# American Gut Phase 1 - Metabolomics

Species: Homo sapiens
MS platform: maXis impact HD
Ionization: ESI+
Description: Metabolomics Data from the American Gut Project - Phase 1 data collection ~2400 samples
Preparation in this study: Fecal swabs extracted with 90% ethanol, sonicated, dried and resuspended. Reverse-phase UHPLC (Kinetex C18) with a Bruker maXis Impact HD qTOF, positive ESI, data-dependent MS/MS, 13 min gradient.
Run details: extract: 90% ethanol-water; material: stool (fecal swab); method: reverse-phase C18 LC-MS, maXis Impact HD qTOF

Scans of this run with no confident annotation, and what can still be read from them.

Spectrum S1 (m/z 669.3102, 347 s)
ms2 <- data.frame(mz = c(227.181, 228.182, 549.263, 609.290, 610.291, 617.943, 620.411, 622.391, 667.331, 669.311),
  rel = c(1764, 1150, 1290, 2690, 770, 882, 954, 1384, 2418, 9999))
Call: Ion formula probably C31H50NaO14+. A better scan would help confirm this.

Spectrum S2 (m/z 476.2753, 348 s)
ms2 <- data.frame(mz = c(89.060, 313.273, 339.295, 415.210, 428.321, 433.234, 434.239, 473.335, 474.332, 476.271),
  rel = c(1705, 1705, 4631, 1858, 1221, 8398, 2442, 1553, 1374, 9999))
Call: Ion formula probably C21H44NNaO7P+.

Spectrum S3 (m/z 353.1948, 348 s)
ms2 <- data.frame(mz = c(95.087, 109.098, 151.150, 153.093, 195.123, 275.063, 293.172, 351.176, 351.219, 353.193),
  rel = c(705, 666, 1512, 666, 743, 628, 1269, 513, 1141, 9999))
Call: Ion formula probably C17H30NaO6+. A better scan would help confirm this.

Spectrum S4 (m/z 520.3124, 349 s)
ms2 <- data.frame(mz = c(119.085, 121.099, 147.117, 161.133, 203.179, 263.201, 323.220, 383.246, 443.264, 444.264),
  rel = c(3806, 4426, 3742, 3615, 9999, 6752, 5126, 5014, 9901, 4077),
  annotation = c("C9H11+", NA, "C11H15+", "C12H17+", "C15H23+", NA, "C19H31O4+", "C24H33NO3+•", "C23H39O8+", NA))
Call: The ion is C25H46NO10+. A better scan would help confirm this.

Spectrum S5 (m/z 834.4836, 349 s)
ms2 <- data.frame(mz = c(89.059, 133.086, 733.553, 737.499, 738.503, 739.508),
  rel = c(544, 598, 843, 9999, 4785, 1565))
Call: Small ions: 89.059 C4H9O2+.

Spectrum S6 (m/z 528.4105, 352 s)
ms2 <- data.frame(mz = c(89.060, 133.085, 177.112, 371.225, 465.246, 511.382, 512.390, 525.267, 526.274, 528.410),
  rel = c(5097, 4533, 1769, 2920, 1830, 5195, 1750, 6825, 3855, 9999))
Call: C26H58NO9+; most likely C26H54O9 as [M+NH4]+. No structure assigned.

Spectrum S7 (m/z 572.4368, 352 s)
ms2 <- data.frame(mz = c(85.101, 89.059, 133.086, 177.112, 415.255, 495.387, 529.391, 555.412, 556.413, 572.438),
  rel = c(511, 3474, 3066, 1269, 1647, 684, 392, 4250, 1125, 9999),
  annotation = c("C6H13+", "C4H9O2+", NA, NA, "C18H39O10+", "C26H55O8+", NA, "C28H59O10+", NA, "C28H62NO10+ (precursor)"))
Call: [M+NH4]+ of C28H58O10; a weak lead is CCCCCCCCCCOCCOCCOCCOCCOCCOCCOCCOCCOCCO or something close to it. Class: Organooxygen compounds.
Structure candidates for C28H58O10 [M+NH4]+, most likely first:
  0.52 CCCCCCCCCCOCCOCCOCCOCCOCCOCCOCCOCCOCCO
  0.04 CC(C)CCCCCCCOCCOCCOCCOCCOCCOCCOCCOCCOCCO
  0.44 none of these

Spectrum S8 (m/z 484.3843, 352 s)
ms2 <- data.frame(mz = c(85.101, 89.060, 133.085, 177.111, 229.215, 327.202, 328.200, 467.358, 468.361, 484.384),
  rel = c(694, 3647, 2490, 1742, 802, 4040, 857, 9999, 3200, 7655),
  annotation = c("C6H13+", "C4H9O2+", NA, NA, "C14H29O2+", "C14H31O8+", NA, "C24H51O8+", NA, "C24H54NO8+ (precursor)"))
Call: [M+NH4]+ of C24H50O8; a weak lead is CCCCCCCCCCOCCOCCOCCOCCOCCOCCOCCO or something close to it. Class: Organooxygen compounds.
Structure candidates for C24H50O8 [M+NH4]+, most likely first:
  0.58 CCCCCCCCCCOCCOCCOCCOCCOCCOCCOCCO
  0.06 CC(C)CCCCCCCOCCOCCOCCOCCOCCOCCOCCO
  0.36 none of these

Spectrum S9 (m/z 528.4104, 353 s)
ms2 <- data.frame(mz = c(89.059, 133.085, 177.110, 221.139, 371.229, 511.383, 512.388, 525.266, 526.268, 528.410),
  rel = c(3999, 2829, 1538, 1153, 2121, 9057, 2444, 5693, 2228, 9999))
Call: C26H58NO9+; most likely C26H54O9 as [M+NH4]+. No structure assigned.

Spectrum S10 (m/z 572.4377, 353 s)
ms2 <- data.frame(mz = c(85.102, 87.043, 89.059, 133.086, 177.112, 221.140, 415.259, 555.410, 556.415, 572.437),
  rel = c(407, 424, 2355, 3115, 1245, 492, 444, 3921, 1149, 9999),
  annotation = c("C6H13+", NA, "C4H9O2+", NA, NA, "C13H19NO2+•", NA, "C28H59O10+", NA, "C28H62NO10+ (precursor)"))
Call: [M+NH4]+ of C28H58O10; a weak lead is CCCCCCCCCCOCCOCCOCCOCCOCCOCCOCCOCCOCCO or something close to it. Class: Organooxygen compounds.
Structure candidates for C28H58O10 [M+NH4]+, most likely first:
  0.51 CCCCCCCCCCOCCOCCOCCOCCOCCOCCOCCOCCOCCO
  0.04 CC(C)CCCCCCCOCCOCCOCCOCCOCCOCCOCCOCCOCCO
  0.45 none of these

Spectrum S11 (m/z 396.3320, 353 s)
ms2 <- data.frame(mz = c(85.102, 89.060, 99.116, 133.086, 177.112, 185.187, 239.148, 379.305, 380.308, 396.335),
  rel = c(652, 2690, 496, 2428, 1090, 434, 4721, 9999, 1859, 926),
  annotation = c(NA, "C4H9O2+", "C7H15+", NA, NA, NA, "C10H23O6+", "C20H43O6+", NA, "C20H46NO6+ (precursor)"))
Call: [M+NH4]+ of C20H42O6; a weak lead is 2-[2-[2-[2-(2-decoxyethoxy)ethoxy]ethoxy]ethoxy]ethanol, CCCCCCCCCCOCCOCCOCCOCCOCCO or something close to it. Class: Organooxygen compounds.
Structure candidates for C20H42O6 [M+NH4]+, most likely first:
  0.35 2-[2-[2-[2-(2-decoxyethoxy)ethoxy]ethoxy]ethoxy]ethanol, CCCCCCCCCCOCCOCCOCCOCCOCCO
  0.11 CC(C)CCCCCCCOCCOCCOCCOCCOCCO
  0.05 CCCCCCC(C)CCOCCOCCOCCOCCOCCO
  0.05 CCCCC(C)CCCCOCCOCCOCCOCCOCCO
  0.05 CCCCCCCC(C)COCCOCCOCCOCCOCCO
  0.39 none of these

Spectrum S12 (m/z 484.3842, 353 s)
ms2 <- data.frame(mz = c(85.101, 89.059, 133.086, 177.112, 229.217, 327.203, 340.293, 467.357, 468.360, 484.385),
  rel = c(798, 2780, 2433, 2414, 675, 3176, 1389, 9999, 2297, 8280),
  annotation = c("C6H13+", "C4H9O2+", NA, NA, NA, NA, NA, "C24H51O8+", NA, "C24H54NO8+ (precursor)"))
Call: C24H54NO8+; most likely C24H50O8 as [M+NH4]+. No structure assigned. A better scan would help confirm this.
Structure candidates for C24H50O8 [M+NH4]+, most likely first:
  0.24 CCCCCCCCCCOCCOCCOCCOCCOCCOCCOCCO
  0.04 CCCCCCCCCCC(O)COCCOCCOCCOCCOCCOCCO
  0.72 none of these

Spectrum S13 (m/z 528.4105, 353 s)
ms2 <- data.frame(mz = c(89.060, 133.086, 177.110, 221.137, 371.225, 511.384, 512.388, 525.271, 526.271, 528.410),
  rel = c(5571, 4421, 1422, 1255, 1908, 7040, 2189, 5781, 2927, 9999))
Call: C26H58NO9+; most likely C26H54O9 as [M+NH4]+. No structure assigned.

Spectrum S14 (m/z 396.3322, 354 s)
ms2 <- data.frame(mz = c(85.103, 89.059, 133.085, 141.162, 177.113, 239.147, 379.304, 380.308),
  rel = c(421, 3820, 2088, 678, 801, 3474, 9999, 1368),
  annotation = c(NA, "C4H9O2+", NA, NA, NA, NA, "C20H43O6+", NA))
Call: [M+NH4]+ of C20H42O6; a weak lead is 2-[2-[2-[2-(2-decoxyethoxy)ethoxy]ethoxy]ethoxy]ethanol, CCCCCCCCCCOCCOCCOCCOCCOCCO or something close to it. Class: Organooxygen compounds. A better scan would help confirm this.
Structure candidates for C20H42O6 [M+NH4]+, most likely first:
  0.52 2-[2-[2-[2-(2-decoxyethoxy)ethoxy]ethoxy]ethoxy]ethanol, CCCCCCCCCCOCCOCCOCCOCCOCCO
  0.06 CCCCC(C)CCCCOCCOCCOCCOCCOCCO
  0.04 CCCCCC(CCC)COCCOCCOCCOCCOCCO
  0.38 none of these

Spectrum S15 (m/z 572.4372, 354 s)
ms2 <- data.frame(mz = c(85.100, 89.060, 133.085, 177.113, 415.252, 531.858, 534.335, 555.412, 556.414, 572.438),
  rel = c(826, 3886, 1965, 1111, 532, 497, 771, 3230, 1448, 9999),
  annotation = c("C6H13+", "C4H9O2+", NA, NA, "C18H39O10+", NA, NA, NA, NA, "C28H62NO10+ (precursor)"))
Call: C28H62NO10+; most likely C28H58O10 as [M+NH4]+. No structure assigned.
Structure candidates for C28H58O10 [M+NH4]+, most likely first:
  0.38 CCCCCCCCCCOCCOCCOCCOCCOCCOCCOCCOCCOCCO
  0.62 none of these

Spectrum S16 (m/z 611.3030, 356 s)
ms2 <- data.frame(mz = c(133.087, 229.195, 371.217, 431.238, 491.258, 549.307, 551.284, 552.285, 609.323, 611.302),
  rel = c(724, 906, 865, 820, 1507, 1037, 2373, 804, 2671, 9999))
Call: Ion formula probably C29H48NaO12+. A better scan would help confirm this.

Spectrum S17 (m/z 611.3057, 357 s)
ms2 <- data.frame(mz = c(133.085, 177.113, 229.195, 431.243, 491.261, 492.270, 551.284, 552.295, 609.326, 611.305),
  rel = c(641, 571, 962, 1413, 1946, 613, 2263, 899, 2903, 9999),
  annotation = c(NA, NA, "C17H25+", NA, "C25H40NaO8+", NA, NA, NA, NA, "C29H48NaO12+ (precursor)"))
Call: Ion formula probably C29H48NaO12+. A better scan would help confirm this.

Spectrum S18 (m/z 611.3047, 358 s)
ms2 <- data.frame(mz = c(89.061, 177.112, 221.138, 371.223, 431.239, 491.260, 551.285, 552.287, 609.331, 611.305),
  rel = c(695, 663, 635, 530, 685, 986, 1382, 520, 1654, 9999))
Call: Ion formula probably C29H48NaO12+. A better scan would help confirm this.

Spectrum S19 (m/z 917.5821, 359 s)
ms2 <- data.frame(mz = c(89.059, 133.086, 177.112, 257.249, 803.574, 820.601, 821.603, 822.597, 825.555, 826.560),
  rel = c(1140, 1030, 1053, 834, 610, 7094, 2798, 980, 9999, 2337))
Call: Small ions: 89.059 C4H9O2+.

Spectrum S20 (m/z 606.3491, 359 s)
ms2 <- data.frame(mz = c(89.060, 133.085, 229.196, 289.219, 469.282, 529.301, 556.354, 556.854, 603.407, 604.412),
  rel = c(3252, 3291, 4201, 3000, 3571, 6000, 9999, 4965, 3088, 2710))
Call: Ion formula probably C29H52NO12+. A better scan would help confirm this.

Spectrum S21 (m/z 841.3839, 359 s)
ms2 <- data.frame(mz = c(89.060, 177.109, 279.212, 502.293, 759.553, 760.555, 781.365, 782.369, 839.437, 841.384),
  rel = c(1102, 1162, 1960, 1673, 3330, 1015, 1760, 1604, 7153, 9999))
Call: Ion formula probably C39H62NaO18+. Another ion of the same compound would help confirm this.

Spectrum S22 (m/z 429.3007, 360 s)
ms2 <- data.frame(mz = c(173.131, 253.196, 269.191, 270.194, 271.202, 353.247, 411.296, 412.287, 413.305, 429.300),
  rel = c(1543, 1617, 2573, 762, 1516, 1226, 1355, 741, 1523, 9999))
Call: The ion is C27H41O4+. A better scan would help confirm this.

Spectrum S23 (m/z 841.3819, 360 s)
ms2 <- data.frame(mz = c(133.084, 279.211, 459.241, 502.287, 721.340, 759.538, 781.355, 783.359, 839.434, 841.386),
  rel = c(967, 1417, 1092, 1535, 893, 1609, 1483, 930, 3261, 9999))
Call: Ion formula probably C39H62NaO18+. Another ion of the same compound would help confirm this.

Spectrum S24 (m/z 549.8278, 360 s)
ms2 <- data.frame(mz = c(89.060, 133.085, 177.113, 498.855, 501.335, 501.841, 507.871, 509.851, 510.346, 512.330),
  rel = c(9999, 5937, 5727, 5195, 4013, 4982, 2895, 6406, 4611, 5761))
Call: No annotation.

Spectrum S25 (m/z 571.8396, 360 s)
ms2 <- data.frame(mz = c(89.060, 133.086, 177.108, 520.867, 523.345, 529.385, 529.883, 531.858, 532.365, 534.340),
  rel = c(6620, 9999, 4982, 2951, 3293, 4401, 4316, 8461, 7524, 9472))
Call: Small ions: 89.060 C4H9O2+. Often a marker: 89.060 (polyethylene glycol unit); isomers are possible.

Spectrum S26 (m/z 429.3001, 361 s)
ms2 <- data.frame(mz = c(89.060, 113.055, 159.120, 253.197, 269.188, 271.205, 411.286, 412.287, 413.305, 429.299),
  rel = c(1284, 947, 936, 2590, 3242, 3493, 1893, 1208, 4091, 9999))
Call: Ion formula probably C27H41O4+.

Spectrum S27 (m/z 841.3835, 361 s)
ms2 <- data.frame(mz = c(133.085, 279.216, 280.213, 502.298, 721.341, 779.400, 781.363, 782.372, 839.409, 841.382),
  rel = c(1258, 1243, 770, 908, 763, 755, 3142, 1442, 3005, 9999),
  annotation = c(NA, NA, "C14H26N5O+", NA, NA, NA, "C39H50N8NaO8+", NA, NA, "C41H54N8NaO10+ (precursor)"))
Call: Ion formula probably C41H54N8NaO10+.

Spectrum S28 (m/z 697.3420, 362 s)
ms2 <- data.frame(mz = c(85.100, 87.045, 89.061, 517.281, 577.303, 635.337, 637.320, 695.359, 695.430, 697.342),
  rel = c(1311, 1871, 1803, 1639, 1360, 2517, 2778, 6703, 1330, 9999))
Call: Ion formula probably C33H54NaO14+. A better scan would help confirm this.

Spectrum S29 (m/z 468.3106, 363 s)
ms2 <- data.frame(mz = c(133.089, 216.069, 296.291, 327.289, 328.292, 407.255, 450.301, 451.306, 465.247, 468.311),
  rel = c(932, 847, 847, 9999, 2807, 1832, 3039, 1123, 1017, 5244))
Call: Ion formula probably C29H42NO4+.

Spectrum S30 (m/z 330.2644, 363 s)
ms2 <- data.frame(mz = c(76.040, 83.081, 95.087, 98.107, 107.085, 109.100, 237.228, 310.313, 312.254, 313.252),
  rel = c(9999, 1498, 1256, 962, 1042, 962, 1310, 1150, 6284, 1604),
  annotation = c("C2H6NO2+", NA, NA, NA, "C8H11+", NA, NA, NA, "C18H34NO3+", NA))
Call: [M+H]+ of C18H35NO4; a weak lead is 3-hydroxyhexadecanoyl glycine, CCCCCCCCCCCCCC(O)CC(=O)NCC(=O)O or something close to it. Class: Carboxylic acids and derivatives.
Structure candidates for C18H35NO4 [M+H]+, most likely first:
  0.14 3-hydroxyhexadecanoyl glycine, CCCCCCCCCCCCCC(O)CC(=O)NCC(=O)O
  0.86 none of these

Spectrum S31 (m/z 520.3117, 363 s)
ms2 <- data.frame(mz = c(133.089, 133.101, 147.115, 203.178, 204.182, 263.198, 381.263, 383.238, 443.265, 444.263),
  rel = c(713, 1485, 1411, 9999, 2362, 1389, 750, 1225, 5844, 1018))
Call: Ion formula probably C25H46NO10+.

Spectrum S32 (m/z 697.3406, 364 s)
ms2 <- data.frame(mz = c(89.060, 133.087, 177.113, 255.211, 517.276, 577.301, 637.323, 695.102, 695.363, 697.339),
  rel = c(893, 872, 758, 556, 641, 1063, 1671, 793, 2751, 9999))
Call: Ion formula probably C33H54NaO14+. A better scan would help confirm this.

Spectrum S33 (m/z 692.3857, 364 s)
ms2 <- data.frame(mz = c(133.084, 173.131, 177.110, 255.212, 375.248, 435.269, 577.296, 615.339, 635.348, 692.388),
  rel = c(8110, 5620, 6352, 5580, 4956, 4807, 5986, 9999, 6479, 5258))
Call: Ion formula probably C33H58NO14+. A better scan would help confirm this.

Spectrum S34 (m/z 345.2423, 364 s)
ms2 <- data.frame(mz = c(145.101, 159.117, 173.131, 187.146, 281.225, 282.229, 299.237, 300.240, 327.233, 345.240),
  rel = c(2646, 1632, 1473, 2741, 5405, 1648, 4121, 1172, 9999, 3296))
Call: The ion is C22H33O3+. A better scan would help confirm this.
